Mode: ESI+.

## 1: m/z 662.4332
89.0591/9 C4H9O2+ (piece *CCOCCO),
133.0849/9 C6H13O3+ (piece *CCOCCOCCO),
143.1061/85 C8H15O2+ (piece *CCOC(=O)CCCCC),
144.1077/5,
177.0528/5 C10H9O3+,
177.1127/4,
645.4097/14,
646.4028/10,
647.4108/3,
662.4319/100 C30H64NO14+ (precursor)
What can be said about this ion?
Likely CCCCCC(=O)OCCOCCOCCOCCOCCOCCOCCOCCOCCOCCOCCOCCO (C30H60O14, [M+NH4]+). Likely class: Fatty Acyls. It comes off at 4.4 min.
Chance of each structure for C30H60O14 [M+NH4]+: CCCCCC(=O)OCCOCCOCCOCCOCCOCCOCCOCCOCCOCCOCCOCCO: 0.70 | not listed: 0.30

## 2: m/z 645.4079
89.0592/20 C4H9O2+,
133.0882/12,
143.1056/100 C8H15O2+,
144.1087/14,
177.0524/4 C10H9O3+,
177.1119/6,
187.1328/5,
211.1333/5,
213.1496/5,
231.1603/4,
240.2077/4,
275.1788/3,
276.1902/5,
293.0479/3,
353.2158/5 C16H33O8+,
361.1830/3,
624.2950/4,
645.4059/17 C30H61O14+ (precursor)
Annotation?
Tentatively CCCCCC(=O)OCCOCCOCCOCCOCCOCCOCCOCCOCCOCCOCCOCCO (C30H60O14, [M+H]+). It comes off at 4.4 min.
Chance of each structure for C30H60O14 [M+H]+: CCCCCC(=O)OCCOCCOCCOCCOCCOCCOCCOCCOCCOCCOCCOCCO: 0.57 | not listed: 0.43

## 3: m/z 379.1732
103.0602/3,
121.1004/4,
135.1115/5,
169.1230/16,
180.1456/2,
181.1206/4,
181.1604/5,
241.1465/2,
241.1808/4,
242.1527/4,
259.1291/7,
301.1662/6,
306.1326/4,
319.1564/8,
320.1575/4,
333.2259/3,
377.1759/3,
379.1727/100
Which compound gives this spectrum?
Small ions: 135.1115 C5H15N2O2+, 121.1004 C9H13+. It comes off at 4.5 min.

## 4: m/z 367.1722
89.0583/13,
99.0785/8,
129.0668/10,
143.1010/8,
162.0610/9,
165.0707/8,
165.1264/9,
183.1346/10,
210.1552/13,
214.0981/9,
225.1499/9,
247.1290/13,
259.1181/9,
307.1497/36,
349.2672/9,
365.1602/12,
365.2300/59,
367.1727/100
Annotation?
Ion formula probably C17H28NaO7+. This scan alone may not settle the call. It comes off at 4.4 min.

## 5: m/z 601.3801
89.0599/7 C4H9O2+,
133.0865/12,
143.1046/100 C8H15O2+,
144.1099/5,
177.1107/8,
213.1481/4,
274.1809/3,
599.2122/4,
601.3825/16
Which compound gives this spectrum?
Ion formula probably C28H57O13+. This scan alone may not settle the call. It comes off at 4.4 min.
Chance of each structure for C28H56O13 [M+H]+: CCC(C)(C)C(=O)OCCOCCOCCOCCOCCOCCOCCOCCOCCOCCOCCO: 0.11 | CCCCCC(=O)OCCOCCOCCOCCOCCOCCOCCOCCOCCOCCOCCO: 0.03 | not listed: 0.86

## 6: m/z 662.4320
89.0577/8,
133.0849/15 C6H13O3+ (piece *CCOCCOCCO),
143.1057/81 C8H15O2+ (piece *CCOC(=O)CCCCC),
144.1089/7,
177.0531/5 C10H9O3+,
221.1365/3,
309.1899/2,
645.4016/16 C30H61O14+,
646.4108/8,
660.3942/3,
662.4314/100 C30H64NO14+ (precursor)
Which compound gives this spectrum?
Likely CCCCCC(=O)OCCOCCOCCOCCOCCOCCOCCOCCOCCOCCOCCOCCO (C30H60O14, [M+NH4]+). Likely class: Fatty Acyls. It comes off at 4.4 min.
Chance of each structure for C30H60O14 [M+NH4]+: CCCCCC(=O)OCCOCCOCCOCCOCCOCCOCCOCCOCCOCCOCCOCCO: 0.70 | not listed: 0.30

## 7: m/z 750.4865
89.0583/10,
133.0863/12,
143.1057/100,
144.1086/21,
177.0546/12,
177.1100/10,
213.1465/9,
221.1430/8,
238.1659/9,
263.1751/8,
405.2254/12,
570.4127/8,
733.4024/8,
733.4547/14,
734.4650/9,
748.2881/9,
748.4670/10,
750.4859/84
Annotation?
Mass differences fit NH3 to 733.4547. Small ions: 89.0583 C4H9O2+. It comes off at 4.5 min.

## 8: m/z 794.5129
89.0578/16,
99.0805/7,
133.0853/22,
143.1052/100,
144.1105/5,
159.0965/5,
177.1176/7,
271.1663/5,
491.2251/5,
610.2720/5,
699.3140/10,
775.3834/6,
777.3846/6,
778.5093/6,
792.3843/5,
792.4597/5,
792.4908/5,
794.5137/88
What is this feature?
Small ions: 133.0853 C6H13O3+, 99.0805 C6H11O+. Possible markers: 133.0853 (polyethylene glycol unit). It comes off at 4.5 min.

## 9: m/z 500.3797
89.0588/23 C4H9O2+,
107.0874/15,
117.0891/70 C6H13O2+,
120.0855/16,
133.0825/18,
133.0989/12 C10H13+,
175.1336/67 C12H17N+•,
199.1295/25,
221.1360/15 C10H21O5+,
233.1738/35 C12H25O4+,
291.2157/20,
425.3201/13,
466.7423/12,
483.3520/100 C24H51O9+,
484.3461/18 C23H50NO9+,
497.1971/17,
498.1977/25,
500.3768/98 C24H54NO9+ (precursor)
Annotation?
Ion formula probably C24H54NO9+. This scan alone may not settle the call. It comes off at 4.4 min.

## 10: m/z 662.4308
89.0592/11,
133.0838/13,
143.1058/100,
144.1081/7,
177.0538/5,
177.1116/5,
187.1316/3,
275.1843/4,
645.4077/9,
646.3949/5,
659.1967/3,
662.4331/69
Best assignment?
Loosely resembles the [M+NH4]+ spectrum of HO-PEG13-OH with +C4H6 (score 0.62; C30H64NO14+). Small ions: 89.0592 C4H9O2+. It comes off at 4.4 min.

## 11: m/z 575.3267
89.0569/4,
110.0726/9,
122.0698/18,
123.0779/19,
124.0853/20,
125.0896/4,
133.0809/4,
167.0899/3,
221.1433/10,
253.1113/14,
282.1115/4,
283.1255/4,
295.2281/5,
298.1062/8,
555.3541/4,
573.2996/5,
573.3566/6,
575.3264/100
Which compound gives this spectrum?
Small ions: 124.0853 C6H10N3+, 122.0698 C6H8N3+. It comes off at 4.4 min.

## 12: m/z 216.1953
105.0451/4,
109.0645/2,
117.0694/3,
129.0665/2,
133.1001/2,
135.0537/2,
156.1686/10,
166.0620/4,
169.0804/3,
174.1834/68 C10H24NO+,
175.1894/7,
198.1227/4,
198.1890/6,
199.1330/2,
199.1853/3,
206.1126/4,
216.1941/100 C12H26NO2+ (precursor)
Annotation?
Likely formula C12H25NO2 ([M+H]+, ion C12H26NO2+). This scan alone may not settle the call. It comes off at 4.5 min.

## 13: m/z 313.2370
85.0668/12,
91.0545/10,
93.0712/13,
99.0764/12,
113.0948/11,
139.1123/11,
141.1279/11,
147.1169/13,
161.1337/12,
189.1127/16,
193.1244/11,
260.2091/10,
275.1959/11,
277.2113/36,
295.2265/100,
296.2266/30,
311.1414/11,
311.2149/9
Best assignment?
Ion formula C18H33O4+; adduct and structure open. This scan alone may not settle the call. It comes off at 4.5 min.

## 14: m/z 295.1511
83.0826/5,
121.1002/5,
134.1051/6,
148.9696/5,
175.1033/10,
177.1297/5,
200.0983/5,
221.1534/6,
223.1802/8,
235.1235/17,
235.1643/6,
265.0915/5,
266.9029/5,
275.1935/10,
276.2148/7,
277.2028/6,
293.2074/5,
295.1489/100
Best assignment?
Ion formula C14H24NaO5+; adduct and structure open. This scan alone may not settle the call. It comes off at 4.4 min.

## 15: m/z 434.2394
89.0594/17 C4H9O2+,
95.0488/11 C6H7O+,
107.0828/10,
117.0672/12,
119.0838/66 C9H11+,
124.0771/12,
131.0865/18,
133.0922/9,
135.0804/9 C9H11O+,
135.1148/14 C10H15+,
143.1064/8 C8H15O2+,
149.1277/11,
159.1155/30 C12H15+,
177.1264/100 C12H17O+,
237.1489/40 C17H19N+•,
297.1687/96 C16H25O5+,
357.1669/11,
434.2367/18 C20H36NO9+ (precursor)
What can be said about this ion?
Ion formula C20H36NO9+; adduct and structure open. This scan alone may not settle the call. It comes off at 4.5 min.

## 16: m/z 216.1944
86.0587/6 C4H8NO+,
87.0425/10 C4H7O2+,
95.0829/4,
119.0865/6,
131.0791/5,
147.1134/6,
156.1720/32,
157.0992/4,
171.1143/5,
173.0808/5,
173.1196/4,
174.1526/7,
174.1836/100 C10H24NO+,
175.1876/13,
191.0878/6,
197.1583/6,
199.1618/6,
216.1946/88 C12H26NO2+ (precursor)
Identity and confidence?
Likely formula C12H25NO2 ([M+H]+, ion C12H26NO2+). This scan alone may not settle the call. It comes off at 4.4 min.
Chance of each structure for C12H25NO2 [M+H]+: CC(=O)NCCCCCCCCCCO (in silico): 0.13 | CCCCCCCCN(CCO)C(C)=O (in silico): 0.04 | not listed: 0.83

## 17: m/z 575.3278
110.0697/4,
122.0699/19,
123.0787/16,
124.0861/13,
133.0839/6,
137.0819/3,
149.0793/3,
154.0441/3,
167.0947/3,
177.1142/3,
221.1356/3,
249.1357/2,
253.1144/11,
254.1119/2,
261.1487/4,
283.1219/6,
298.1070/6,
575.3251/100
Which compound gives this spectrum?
Small ions: 110.0697 C5H8N3+. Possible markers: 110.0697 (histidine immonium). It comes off at 4.4 min.

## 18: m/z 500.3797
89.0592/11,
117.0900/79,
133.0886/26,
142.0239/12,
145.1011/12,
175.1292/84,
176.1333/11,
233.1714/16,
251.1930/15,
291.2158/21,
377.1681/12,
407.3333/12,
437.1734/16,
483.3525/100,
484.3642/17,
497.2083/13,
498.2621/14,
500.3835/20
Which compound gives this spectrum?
Ion formula probably C24H54NO9+. It comes off at 4.4 min.

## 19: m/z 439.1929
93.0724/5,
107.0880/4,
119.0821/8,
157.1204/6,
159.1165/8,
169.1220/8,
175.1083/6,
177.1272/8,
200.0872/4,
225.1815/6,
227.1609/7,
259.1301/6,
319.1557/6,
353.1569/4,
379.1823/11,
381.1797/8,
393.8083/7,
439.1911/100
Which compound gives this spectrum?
Ion formula probably C20H32NaO9+. This scan alone may not settle the call. It comes off at 4.5 min.

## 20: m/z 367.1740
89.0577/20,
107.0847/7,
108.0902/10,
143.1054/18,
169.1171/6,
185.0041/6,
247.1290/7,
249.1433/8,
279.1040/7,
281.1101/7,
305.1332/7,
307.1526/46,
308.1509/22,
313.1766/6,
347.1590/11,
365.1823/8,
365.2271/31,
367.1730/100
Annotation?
Mass differences fit C2H4O2 to 307.1526. Small ions: 107.0847 C8H11+. It comes off at 4.4 min.

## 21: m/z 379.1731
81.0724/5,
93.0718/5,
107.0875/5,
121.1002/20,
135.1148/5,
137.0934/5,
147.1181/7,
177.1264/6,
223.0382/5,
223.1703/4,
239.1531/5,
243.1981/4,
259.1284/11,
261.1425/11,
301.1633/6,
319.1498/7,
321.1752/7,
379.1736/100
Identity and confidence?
Mass differences fit C2H4O2 to 319.1498. Small ions: 121.1002 C9H13+. It comes off at 4.5 min.

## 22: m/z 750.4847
89.0571/7,
133.0854/12 C6H13O3+,
143.1049/100 C8H15O2+,
144.1089/9,
177.1143/5,
221.1373/5 C10H21O5+,
235.1484/4,
353.2229/5 C27H29+,
471.2556/5,
549.3152/4,
560.1951/4,
733.4578/5,
734.4551/7,
747.2586/6,
747.4479/4,
748.4221/5,
748.4762/8,
750.4832/77
What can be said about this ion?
Likely formula C34H68O16 ([M+NH4]+, ion C34H72NO16+). This scan alone may not settle the call. It comes off at 4.4 min.
Chance of each structure for C34H68O16 [M+NH4]+: CCCCCC(=O)OCCOCCOCCOCCOCCOCCOCCOCCOCCOCCOCCOCCOCCOCCO (in silico): 0.16 | not listed: 0.84

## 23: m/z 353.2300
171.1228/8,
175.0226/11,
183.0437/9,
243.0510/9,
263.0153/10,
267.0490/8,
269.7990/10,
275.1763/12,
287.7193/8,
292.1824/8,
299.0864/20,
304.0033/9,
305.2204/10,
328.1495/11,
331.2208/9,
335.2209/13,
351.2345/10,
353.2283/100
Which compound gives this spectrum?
Ion formula probably C20H33O5+. This scan alone may not settle the call. It comes off at 4.6 min.

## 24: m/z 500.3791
87.0427/20 C4H7O2+,
117.0880/37,
120.0761/18,
121.0994/12 C9H13+,
133.0827/12,
149.0902/18,
175.1316/33 C9H19O3+,
199.1321/10 C11H19O3+,
229.1488/13,
233.1739/47 C12H25O4+,
251.1891/11,
266.1135/16,
309.2249/15 C15H33O6+,
483.3500/100 C24H51O9+,
484.3439/14 C23H50NO9+,
497.2009/16,
498.2081/10,
500.3775/62 C24H54NO9+ (precursor)
Identity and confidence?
Likely PPG (8), CC(O)COC(C)COC(C)COC(C)COC(C)COC(C)COC(C)COC(C)CO (C24H50O9, [M+NH4]+). This scan alone may not settle the call. It comes off at 4.4 min.
Chance of each structure for C24H50O9 [M+NH4]+: PPG (8), CC(O)COC(C)COC(C)COC(C)COC(C)COC(C)COC(C)COC(C)CO: 0.74 | not listed: 0.26

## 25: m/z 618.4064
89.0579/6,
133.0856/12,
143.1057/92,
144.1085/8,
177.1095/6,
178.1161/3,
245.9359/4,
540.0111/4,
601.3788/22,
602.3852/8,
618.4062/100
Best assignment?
Mass differences fit NH3 to 601.3788. Small ions: 133.0856 C6H13O3+, 89.0579 C4H9O2+. It comes off at 4.4 min.

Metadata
Species: Homo sapiens
Instrument: maXis impact HD
Study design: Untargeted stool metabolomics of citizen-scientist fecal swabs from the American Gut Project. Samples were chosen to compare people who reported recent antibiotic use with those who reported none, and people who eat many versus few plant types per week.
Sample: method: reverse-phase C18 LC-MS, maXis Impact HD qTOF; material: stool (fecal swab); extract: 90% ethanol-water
Dataset: American Gut Phase 1 - Metabolomics
Accession: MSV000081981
